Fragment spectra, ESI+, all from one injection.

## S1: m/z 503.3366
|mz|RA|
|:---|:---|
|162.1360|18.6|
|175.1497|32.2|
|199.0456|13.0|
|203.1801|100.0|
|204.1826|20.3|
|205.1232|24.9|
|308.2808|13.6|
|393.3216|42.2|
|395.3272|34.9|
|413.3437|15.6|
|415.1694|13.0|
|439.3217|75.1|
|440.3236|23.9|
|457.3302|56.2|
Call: Composition C30H47O6+; not identified further. Observed at 311 s.

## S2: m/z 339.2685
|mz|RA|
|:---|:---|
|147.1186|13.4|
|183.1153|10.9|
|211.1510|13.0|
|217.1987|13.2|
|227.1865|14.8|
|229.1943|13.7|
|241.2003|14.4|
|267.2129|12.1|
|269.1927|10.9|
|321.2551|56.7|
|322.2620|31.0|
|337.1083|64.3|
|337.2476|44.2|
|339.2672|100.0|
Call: Tentative composition C24H35O+. A better scan would help confirm this. Observed at 319 s.

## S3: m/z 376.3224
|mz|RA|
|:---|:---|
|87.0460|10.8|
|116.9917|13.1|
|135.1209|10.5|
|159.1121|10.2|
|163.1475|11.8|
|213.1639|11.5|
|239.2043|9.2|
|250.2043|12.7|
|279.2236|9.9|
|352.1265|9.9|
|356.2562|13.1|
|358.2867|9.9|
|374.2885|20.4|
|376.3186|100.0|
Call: Tentative composition C24H42NO2+. A better scan would help confirm this. Observed at 329 s.

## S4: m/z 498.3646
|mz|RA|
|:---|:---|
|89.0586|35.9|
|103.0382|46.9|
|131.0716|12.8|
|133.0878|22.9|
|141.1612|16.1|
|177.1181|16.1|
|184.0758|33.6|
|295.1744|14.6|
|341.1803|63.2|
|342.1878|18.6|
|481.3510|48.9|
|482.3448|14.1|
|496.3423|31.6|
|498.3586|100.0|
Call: Fragments with one fitting formula: 103.0382 C4H7O3+, 89.0586 C4H9O2+. Possible markers: 89.0586 (polyethylene glycol unit). Observed at 350 s.

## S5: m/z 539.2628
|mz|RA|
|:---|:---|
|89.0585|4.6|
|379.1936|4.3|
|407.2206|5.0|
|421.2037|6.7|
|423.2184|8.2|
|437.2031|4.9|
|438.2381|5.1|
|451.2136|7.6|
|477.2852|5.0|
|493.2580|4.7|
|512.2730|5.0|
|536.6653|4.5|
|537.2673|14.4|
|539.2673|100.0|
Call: Neutral losses: CH2O2 to 493.2580, C5H8O4 to 407.2206. Fragments with one fitting formula: 89.0585 C4H9O2+. Possible markers: 89.0585 (polyethylene glycol unit). Observed at 360 s.

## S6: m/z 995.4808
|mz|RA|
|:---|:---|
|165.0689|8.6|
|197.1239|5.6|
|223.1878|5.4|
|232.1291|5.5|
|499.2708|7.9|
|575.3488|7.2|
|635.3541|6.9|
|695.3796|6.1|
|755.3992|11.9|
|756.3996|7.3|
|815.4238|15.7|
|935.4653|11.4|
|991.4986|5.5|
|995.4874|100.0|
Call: Tentative composition C48H76NaO20+. Observed at 387 s.

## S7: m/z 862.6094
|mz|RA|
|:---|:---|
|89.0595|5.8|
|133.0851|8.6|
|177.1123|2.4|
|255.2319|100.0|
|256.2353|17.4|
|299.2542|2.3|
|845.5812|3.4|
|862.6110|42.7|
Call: [M+NH4]+ of C42H84O16; probably CCCCCCCCCCCCCC(=O)OCCOCCOCCOCCOCCOCCOCCOCCOCCOCCOCCOCCOCCOCCO or a near isomer. (p = 0.78). Observed at 405 s.
Fragment ions: 862.6110: C42H88NO16+ (precursor) | 255.2319: C16H31O2+ | 133.0851: C6H13O3+ | 89.0595: C4H9O2+
Ranked candidates for C42H84O16 [M+NH4]+: CCCCCCCCCCCCCC(=O)OCCOCCOCCOCCOCCOCCOCCOCCOCCOCCOCCOCCOCCOCCO, p=0.78 | other, p=0.22

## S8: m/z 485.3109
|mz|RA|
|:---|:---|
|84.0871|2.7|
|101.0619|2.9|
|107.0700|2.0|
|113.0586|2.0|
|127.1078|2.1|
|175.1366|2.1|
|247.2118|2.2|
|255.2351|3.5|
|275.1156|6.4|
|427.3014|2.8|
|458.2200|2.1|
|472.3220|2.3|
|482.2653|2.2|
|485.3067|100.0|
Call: Tentative composition C24H46NaO8+. A better scan would help confirm this. Observed at 413 s.

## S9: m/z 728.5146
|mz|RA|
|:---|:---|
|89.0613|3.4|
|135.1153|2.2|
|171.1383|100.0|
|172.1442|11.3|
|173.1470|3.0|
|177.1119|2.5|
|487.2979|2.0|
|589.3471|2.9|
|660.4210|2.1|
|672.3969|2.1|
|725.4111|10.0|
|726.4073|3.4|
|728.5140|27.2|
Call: Ion C36H74NO13+, likely [M+NH4]+ of C36H70O13; structure open. Another ion of the same compound would help confirm this. (p = 0.74). Observed at 418 s.
Fragment ions: 728.5140: C36H74NO13+ (precursor) | 171.1383: C10H19O2+

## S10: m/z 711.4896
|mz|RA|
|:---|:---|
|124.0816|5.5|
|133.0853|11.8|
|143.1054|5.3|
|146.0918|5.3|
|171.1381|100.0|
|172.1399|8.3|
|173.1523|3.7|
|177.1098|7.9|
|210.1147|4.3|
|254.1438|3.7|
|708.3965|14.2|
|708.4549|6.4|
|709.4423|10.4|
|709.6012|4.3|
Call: Ion C36H71O13+, likely [M+H]+ of C36H70O13; structure open. Another ion of the same compound would help confirm this. (p = 0.79). Observed at 420 s.
Fragment ions: 171.1381: C10H19O2+ | 143.1054: C8H15O2+ | 133.0853: C6H13O3+

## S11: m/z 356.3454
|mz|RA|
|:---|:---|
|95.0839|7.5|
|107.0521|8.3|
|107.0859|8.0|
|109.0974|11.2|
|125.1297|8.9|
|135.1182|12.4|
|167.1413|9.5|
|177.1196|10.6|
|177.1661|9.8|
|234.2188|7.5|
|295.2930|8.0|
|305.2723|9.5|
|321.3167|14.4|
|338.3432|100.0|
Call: Fragments with one fitting formula: 107.0859 C8H11+. Observed at 424 s.

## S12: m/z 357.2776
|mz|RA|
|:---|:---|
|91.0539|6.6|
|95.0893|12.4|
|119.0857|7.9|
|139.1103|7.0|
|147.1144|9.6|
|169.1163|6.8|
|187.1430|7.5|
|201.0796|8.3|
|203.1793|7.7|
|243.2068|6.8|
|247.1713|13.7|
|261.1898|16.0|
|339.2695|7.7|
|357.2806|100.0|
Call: Tentative composition C24H37O2+. Observed at 448 s.

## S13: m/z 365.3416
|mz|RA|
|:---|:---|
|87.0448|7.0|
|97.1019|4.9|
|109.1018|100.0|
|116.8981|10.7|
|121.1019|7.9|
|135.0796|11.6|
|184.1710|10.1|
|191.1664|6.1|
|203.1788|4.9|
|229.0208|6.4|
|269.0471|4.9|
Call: Tentative composition C24H45O2+. (p = 0.65). Observed at 466 s.
Fragment ions: 135.0796: C9H11O+ | 121.1019: C9H13+ | 109.1018: C8H13+ | 97.1019: C7H13+ | 87.0448: C4H7O2+

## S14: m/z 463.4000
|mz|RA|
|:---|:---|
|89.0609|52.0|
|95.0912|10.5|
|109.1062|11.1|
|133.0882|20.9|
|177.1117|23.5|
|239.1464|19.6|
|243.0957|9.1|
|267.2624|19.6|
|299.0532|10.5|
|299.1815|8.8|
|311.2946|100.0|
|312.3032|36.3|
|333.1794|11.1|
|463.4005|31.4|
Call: Tentative composition C26H55O6+. Much of the strong signal is not assigned to this ion. Observed at 472 s.

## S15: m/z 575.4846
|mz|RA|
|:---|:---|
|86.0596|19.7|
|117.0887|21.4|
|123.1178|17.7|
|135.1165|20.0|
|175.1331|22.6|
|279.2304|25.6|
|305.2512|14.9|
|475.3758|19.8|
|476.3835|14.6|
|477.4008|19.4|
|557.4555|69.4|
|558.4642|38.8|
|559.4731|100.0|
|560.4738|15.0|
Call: Fragments with one fitting formula: 135.1165 C10H15+, 86.0596 C4H8NO+. Observed at 512 s.

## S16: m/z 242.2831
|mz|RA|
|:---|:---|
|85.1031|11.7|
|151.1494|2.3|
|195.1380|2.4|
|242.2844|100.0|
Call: Tentative composition C16H36N+. Observed at 530 s.

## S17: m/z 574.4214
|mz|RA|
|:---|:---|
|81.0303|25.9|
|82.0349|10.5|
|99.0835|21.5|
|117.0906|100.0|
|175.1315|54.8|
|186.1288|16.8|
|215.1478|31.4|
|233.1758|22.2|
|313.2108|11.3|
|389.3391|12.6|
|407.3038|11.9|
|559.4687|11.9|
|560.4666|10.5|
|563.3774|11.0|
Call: No annotation. Observed at 536 s.

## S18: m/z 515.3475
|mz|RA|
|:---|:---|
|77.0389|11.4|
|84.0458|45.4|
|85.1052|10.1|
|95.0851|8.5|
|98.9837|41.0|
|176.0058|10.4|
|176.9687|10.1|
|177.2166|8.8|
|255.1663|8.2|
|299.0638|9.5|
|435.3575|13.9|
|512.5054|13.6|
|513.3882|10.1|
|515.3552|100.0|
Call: Fragments with one fitting formula: 95.0851 C7H11+, 77.0389 C6H5+. Observed at 557 s.

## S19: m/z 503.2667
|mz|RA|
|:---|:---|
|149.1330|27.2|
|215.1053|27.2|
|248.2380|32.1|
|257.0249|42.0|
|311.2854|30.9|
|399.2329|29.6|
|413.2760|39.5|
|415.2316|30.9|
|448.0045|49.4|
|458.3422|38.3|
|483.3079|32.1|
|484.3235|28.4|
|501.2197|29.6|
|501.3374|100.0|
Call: Fragments with one fitting formula: 149.1330 C11H17+. Observed at 577 s.

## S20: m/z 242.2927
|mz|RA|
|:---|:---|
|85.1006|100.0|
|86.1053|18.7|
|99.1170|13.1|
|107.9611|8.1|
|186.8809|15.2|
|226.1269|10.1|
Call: No annotation. Observed at 599 s.

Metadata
Species: Homo sapiens
Acquired on: maXis impact HD
Method: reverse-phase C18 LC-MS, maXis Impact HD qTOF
Extract: 90% ethanol-water
Material: stool (fecal swab)
Dataset: American Gut Phase 1 - Metabolomics
Repository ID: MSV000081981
